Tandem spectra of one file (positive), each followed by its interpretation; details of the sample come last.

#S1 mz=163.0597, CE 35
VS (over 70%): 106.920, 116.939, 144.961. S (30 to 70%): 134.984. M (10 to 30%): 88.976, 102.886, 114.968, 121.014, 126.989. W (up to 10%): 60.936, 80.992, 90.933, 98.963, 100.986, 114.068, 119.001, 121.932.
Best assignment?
Ion formula probably C6H11O5+. This scan alone may not settle the call. Much of the strong signal is not assigned to this ion. tR 1354 s.

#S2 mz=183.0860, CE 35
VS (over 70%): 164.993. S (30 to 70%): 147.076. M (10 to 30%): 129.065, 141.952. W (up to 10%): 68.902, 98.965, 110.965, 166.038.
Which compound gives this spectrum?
Unknown. tR 1356 s.

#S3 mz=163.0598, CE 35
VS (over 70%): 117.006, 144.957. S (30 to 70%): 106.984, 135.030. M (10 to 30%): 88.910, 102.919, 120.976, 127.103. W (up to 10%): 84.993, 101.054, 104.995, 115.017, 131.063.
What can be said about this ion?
Ion formula probably C6H11O5+. Much of the strong signal is not assigned to this ion. tR 1365 s.

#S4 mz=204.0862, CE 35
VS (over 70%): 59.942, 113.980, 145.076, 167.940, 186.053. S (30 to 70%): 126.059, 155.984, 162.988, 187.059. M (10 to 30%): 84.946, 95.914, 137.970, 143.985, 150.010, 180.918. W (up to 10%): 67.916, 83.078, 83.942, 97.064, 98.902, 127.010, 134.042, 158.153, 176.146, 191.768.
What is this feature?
Ion formula probably C8H14NO5+. This ion alone may not settle the call. Much of the strong signal is not assigned to this ion. The spectrum may be mixed. tR 1369 s.

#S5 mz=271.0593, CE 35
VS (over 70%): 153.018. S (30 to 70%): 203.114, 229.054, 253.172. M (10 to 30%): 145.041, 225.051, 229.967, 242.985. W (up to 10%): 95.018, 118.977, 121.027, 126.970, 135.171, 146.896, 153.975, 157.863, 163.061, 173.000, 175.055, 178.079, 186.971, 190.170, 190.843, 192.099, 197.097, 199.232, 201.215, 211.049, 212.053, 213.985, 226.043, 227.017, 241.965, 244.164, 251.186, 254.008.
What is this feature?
Ion formula probably C15H11O5+. tR 1373 s.

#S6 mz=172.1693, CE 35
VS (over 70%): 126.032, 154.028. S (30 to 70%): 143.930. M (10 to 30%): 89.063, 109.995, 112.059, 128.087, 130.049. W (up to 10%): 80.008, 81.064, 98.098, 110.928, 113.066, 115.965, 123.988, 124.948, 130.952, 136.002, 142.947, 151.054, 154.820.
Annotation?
Ion formula probably C10H22NO+. Much of the strong signal is not assigned to this ion. tR 1374 s.

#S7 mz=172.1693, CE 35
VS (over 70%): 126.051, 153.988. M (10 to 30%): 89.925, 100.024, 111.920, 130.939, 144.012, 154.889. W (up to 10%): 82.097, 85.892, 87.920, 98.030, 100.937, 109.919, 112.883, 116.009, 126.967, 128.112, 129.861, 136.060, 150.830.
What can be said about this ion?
Ion formula probably C10H22NO+. Much of the strong signal is not assigned to this ion. tR 1377 s.

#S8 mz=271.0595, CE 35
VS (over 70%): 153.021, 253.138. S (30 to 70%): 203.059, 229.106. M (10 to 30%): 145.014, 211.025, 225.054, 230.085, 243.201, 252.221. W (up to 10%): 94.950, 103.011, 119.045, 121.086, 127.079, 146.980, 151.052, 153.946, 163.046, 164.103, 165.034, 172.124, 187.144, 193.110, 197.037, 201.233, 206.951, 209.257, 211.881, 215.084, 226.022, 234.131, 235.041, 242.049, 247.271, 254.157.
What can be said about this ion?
Losses from the precursor: CH2O2 to 225.054. tR 1377 s.

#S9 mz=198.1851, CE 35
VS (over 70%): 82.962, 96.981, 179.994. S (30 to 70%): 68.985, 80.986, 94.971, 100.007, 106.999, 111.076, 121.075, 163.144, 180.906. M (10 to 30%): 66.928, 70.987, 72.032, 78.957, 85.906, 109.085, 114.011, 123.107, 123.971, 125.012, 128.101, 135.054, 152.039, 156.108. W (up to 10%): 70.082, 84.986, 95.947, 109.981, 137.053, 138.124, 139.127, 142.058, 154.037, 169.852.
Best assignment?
Ion formula probably C12H24NO+. Much of the strong signal is not assigned to this ion. The spectrum may be mixed. tR 1390 s.

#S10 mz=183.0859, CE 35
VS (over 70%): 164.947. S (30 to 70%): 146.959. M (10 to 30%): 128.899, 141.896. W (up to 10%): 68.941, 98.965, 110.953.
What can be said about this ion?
Ion formula probably C6H15O6+. Much of the strong signal is not assigned to this ion. The spectrum may be mixed. tR 1393 s.

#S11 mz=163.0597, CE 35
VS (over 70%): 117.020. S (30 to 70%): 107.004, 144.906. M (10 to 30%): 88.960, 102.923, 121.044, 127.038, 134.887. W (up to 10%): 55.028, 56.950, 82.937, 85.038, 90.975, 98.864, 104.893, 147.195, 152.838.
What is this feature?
Ion formula probably C6H11O5+. This ion alone may not settle the call. Much of the strong signal is not assigned to this ion. The spectrum may be mixed. tR 1403 s.

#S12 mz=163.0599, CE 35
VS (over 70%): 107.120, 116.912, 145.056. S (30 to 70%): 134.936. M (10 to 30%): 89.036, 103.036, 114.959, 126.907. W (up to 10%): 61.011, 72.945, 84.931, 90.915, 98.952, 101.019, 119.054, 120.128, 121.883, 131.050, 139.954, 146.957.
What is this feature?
Ion formula probably C6H11O5+. Much of the strong signal is not assigned to this ion. The spectrum may be mixed. tR 1405 s.

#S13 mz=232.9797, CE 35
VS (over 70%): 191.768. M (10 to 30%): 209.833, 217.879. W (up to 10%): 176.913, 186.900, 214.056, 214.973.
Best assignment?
Reads as inorganic or metal-containing ion. tR 1410 s.

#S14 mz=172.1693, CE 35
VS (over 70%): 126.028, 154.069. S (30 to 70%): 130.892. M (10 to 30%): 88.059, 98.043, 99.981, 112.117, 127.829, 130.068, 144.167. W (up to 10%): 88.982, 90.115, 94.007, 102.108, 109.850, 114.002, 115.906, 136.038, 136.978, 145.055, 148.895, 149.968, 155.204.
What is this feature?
Ion formula probably C10H22NO+. Much of the strong signal is not assigned to this ion. tR 1412 s.

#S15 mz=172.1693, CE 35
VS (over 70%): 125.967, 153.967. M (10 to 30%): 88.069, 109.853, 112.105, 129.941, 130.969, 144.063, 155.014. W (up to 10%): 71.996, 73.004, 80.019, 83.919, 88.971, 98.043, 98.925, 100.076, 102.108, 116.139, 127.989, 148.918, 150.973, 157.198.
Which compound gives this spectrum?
Ion formula probably C10H22NO+. Much of the strong signal is not assigned to this ion. The spectrum may be mixed. tR 1414 s.

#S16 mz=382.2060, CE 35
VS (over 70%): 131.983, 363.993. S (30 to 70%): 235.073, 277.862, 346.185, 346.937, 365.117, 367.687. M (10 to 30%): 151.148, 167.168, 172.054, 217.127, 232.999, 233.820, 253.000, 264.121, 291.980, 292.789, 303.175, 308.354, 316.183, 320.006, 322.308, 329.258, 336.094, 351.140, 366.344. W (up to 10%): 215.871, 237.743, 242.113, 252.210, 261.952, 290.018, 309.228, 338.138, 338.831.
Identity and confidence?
Losses from the precursor: 2 H2O to 346.185. tR 1415 s.

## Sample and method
Listed for the study as a whole: Petroselinum crispum, blank sample
MS platform: LTQ-FT (Thermo Fisher Scientific)
Run details: organism: Petroselinum crispum; cultivar: Paramount; treatment: greenhouse grown; tissue: shoot
Data set: LC-MS analysis of parsley
